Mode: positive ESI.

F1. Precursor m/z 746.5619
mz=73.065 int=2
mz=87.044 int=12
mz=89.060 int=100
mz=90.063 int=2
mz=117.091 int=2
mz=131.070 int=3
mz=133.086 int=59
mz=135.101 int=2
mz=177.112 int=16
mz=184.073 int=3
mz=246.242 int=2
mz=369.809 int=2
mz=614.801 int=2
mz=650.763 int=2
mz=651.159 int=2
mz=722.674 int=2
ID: Ion C37H80NO13+, likely [M+NH4]+ of C37H76O13; structure open. Likely class: Organooxygen compounds. (p = 0.89). Elutes at 436 s.
Peak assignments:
- 177.112 C8H17O4+
- 133.086 C6H13O3+
- 89.060 C4H9O2+
- 87.044 C4H7O2+
Possible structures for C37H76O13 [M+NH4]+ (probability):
- CCCCCCCCCCCCCOCCOCCOCCOCCOCCOCCOCCOCCOCCOCCOCCOCCO, p=0.46
- CC(C)CCCCCCCCCCOCCOCCOCCOCCOCCOCCOCCOCCOCCOCCOCCOCCO, p=0.04
- something else, p=0.50

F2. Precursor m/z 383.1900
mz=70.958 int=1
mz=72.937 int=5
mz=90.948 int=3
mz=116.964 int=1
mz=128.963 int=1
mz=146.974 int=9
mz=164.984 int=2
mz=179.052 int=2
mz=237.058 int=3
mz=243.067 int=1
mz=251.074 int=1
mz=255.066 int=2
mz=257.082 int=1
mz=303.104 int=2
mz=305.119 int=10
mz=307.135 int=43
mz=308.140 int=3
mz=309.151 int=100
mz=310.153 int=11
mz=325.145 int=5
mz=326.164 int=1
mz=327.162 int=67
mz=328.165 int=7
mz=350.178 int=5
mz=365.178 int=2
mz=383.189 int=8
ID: Probably not a sample metabolite as such: iron adduct ion, FeC14H37N3O3S+. (p = 0.61). Elutes at 431 s.

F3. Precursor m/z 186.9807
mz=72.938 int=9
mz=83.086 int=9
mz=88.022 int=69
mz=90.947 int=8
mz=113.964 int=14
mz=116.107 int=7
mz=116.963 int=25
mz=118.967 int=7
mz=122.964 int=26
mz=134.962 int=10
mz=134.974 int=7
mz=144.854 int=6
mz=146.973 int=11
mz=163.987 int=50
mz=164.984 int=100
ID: Reads as inorganic or metal-containing ion. This scan alone may not settle the call. (p = 0.78). Elutes at 429 s.

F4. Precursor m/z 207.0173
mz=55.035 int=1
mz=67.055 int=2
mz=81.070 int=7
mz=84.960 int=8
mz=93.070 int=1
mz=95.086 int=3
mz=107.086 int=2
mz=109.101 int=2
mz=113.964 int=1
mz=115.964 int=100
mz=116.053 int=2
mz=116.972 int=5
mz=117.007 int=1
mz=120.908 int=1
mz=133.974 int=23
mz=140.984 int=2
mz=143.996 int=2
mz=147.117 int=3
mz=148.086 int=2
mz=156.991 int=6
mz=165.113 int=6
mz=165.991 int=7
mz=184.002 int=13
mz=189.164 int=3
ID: Reads as inorganic or metal-containing ion. This scan alone may not settle the call. (p = 0.78). Elutes at 438 s.

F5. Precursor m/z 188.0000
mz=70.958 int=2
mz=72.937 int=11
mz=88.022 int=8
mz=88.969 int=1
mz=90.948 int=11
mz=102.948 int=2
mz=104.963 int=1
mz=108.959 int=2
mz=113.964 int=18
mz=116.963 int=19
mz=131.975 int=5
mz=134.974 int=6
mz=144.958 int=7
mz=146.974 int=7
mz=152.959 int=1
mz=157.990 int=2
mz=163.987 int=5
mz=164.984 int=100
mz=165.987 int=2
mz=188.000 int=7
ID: Reads as inorganic or metal-containing ion. (p = 0.80). Elutes at 430 s.

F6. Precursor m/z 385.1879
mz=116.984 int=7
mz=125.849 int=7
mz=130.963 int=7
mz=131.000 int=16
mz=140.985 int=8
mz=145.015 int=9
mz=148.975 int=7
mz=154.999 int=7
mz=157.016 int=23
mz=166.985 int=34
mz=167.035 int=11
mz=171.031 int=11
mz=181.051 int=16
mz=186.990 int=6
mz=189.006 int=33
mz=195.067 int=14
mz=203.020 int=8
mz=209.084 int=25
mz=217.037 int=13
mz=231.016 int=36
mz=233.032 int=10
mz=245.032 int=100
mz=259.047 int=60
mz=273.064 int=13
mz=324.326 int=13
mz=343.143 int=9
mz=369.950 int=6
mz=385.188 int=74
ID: Reads as metal adduct ion. (p = 0.84). Elutes at 427 s.

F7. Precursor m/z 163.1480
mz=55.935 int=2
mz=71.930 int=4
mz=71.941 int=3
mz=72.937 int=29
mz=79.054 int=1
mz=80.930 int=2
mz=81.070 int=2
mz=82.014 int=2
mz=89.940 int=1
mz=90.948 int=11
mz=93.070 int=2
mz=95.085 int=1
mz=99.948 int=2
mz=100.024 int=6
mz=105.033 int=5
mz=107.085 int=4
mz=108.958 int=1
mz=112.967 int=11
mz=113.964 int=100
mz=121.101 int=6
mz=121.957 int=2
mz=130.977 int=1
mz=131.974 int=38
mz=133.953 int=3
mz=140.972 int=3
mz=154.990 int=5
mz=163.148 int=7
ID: Composition C12H19+; not identified further. This scan alone may not settle the call. Much of the strong signal is not assigned to this ion. Elutes at 434 s.

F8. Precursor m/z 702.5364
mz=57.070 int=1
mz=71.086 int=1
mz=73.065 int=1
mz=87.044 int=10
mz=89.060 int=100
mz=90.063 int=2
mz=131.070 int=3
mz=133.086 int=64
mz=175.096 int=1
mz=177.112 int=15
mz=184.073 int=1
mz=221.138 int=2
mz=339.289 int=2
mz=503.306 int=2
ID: Tentative composition C35H76NO12+. (p = 0.58). Elutes at 436 s.
Peak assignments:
- 177.112 C8H17O4+
- 133.086 C6H13O3+
- 89.060 C4H9O2+
- 87.044 C4H7O2+
Possible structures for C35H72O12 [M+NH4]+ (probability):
- CCCCCCCCCCCCCOCCOCCOCCOCCOCCOCCOCCOCCOCCOCCOCCO, p=0.41
- something else, p=0.59

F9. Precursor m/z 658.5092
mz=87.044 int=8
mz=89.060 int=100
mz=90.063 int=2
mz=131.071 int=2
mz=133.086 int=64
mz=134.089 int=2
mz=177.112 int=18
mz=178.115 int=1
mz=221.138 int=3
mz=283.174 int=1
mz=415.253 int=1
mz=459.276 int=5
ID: Ion C33H72NO11+, likely [M+NH4]+ of C33H68O11; structure open. Likely class: Organooxygen compounds. (p = 0.78). Elutes at 438 s.
Peak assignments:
- 177.112 C8H17O4+
- 133.086 C6H13O3+
- 89.060 C4H9O2+
- 87.044 C4H7O2+
Possible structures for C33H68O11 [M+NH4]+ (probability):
- C13-Alcohol-10-ethoxylate, CCCCCCCCCCCCCOCCOCCOCCOCCOCCOCCOCCOCCOCCOCCO, p=0.23
- CCCCCCCCCCCC(C)OCCOCCOCCOCCOCCOCCOCCOCCOCCOCCO, p=0.20
- CC(C)CCCCCCCCCCOCCOCCOCCOCCOCCOCCOCCOCCOCCOCCO, p=0.05
- something else, p=0.52

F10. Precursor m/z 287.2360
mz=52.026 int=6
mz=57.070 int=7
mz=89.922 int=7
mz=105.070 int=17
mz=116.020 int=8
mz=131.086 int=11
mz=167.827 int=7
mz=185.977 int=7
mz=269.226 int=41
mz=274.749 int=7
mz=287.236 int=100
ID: Ion C20H31O+, likely [M+H]+ of C20H30O; structure open. (p = 0.70). Elutes at 439 s.
Peak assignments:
- 287.236 C20H31O+ (precursor)
- 269.226 C20H29+ (loss of H2O)
- 131.086 C10H11+
- 105.070 C8H9+
- 57.070 C4H9+
Possible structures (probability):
- Drostanolone, CC1CC2(C)C(CCC3C4CCC(O)C4(C)CCC32)CC1=O as [M+H-H2O]+, p=0.15
- CC1CCC(C(C)C)C(O)(Cc2ccc3c(c2)CCC3)C1 as [M+H]+, p=0.03
- something else, p=0.82

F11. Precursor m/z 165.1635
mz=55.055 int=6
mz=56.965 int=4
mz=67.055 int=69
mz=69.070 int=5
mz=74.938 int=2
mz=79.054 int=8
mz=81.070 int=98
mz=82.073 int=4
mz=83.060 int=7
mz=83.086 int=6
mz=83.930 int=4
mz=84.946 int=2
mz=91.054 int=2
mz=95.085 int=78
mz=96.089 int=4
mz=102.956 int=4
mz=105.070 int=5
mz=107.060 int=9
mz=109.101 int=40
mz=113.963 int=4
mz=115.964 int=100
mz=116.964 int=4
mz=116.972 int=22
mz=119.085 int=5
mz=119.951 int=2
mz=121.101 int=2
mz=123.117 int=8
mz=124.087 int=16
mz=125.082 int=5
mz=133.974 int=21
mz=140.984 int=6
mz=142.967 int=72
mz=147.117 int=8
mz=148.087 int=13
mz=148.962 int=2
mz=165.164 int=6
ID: Composition C12H21+; not identified further. (p = 0.93). Elutes at 439 s.
Peak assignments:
- 165.164 C12H21+ (precursor)
- 123.117 C9H15+ (loss of C3H6)
- 109.101 C8H13+ (loss of C4H8)
- 95.085 C7H11+ (loss of C5H10)
- 83.086 C6H11+ (loss of C6H10)
- 81.070 C6H9+ (loss of C6H12)
- 79.054 C6H7+ (loss of C6H14)
- 69.070 C5H9+ (loss of C7H12)
- 67.055 C5H7+ (loss of C7H14)
- 55.055 C4H7+

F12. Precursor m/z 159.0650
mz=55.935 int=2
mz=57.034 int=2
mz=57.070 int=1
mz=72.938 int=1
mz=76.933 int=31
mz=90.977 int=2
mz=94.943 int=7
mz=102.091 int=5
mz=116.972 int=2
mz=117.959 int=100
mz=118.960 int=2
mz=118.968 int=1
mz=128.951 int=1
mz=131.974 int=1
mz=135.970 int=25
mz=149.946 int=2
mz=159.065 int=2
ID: Reads as inorganic or metal-containing ion. (p = 0.80). Elutes at 433 s.

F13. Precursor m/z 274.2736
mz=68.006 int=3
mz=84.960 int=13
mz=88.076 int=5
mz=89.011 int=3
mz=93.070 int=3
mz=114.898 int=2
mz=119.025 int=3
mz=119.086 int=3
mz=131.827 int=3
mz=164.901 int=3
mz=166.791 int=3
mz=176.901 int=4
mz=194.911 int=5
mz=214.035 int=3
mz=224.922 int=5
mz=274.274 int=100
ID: Tentative composition C16H36NO2+. Elutes at 428 s.

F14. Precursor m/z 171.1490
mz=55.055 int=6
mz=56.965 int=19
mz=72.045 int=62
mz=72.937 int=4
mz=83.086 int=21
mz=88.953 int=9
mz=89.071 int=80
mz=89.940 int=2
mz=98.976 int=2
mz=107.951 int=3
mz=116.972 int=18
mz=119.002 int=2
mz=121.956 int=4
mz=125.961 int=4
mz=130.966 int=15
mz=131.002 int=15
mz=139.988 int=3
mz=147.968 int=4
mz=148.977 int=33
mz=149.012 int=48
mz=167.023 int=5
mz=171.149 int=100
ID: Ion C9H19N2O+, likely [M+H]+ of C9H18N2O; structure open. This scan alone may not settle the call. (p = 0.91). Elutes at 428 s.
Peak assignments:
- 171.149 C9H19N2O+ (precursor)
- 89.071 C3H9N2O+ (loss of C6H10)
- 83.086 C6H11+ (loss of C3H8N2O)
- 72.045 C3H6NO+ (loss of C6H13N)
- 55.055 C4H7+
Possible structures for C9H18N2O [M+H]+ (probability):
- 3-Cyclohexyl-1,1-dimethylurea, CN(C)C(=O)NC1CCCCC1, p=0.42
- something else, p=0.58

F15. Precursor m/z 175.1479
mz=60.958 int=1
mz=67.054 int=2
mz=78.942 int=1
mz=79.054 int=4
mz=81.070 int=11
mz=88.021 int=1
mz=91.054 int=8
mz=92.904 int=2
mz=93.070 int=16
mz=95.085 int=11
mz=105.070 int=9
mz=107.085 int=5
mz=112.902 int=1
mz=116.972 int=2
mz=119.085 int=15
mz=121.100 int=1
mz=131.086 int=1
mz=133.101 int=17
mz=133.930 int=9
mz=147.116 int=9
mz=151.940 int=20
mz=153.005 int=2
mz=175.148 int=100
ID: Composition C13H19+; not identified further. (p = 1.00). Elutes at 441 s.
Peak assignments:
- 175.148 C13H19+ (precursor)
- 147.116 C11H15+ (loss of C2H4)
- 133.101 C10H13+ (loss of C3H6)
- 131.086 C10H11+ (loss of C3H8)
- 121.100 C9H13+ (loss of C4H6)
- 119.085 C9H11+ (loss of C4H8)
- 107.085 C8H11+ (loss of C5H8)
- 105.070 C8H9+ (loss of C5H10)
- 95.085 C7H11+ (loss of C6H8)
- 93.070 C7H9+ (loss of C6H10)
- 91.054 C7H7+ (loss of C6H12)
- 81.070 C6H9+ (loss of C7H10)
- 79.054 C6H7+ (loss of C7H12)
- 67.054 C5H7+

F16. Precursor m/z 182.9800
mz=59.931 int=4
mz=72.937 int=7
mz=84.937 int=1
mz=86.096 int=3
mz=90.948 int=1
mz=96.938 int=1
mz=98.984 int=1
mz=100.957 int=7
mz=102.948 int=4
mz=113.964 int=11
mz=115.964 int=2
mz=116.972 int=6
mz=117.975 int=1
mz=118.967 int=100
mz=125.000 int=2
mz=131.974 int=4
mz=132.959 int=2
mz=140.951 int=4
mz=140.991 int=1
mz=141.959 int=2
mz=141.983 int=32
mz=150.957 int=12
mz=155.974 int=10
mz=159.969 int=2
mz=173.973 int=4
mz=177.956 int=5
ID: Reads as inorganic or metal-containing ion. (p = 0.80). Elutes at 435 s.

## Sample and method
Organism: Mus musculus
Instrument: Q Exactive
Preparation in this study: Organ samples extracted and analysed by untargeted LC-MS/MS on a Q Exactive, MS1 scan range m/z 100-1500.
Sample: sex: female
Project: ABX 3D Mouse Plates 22-28
Accession: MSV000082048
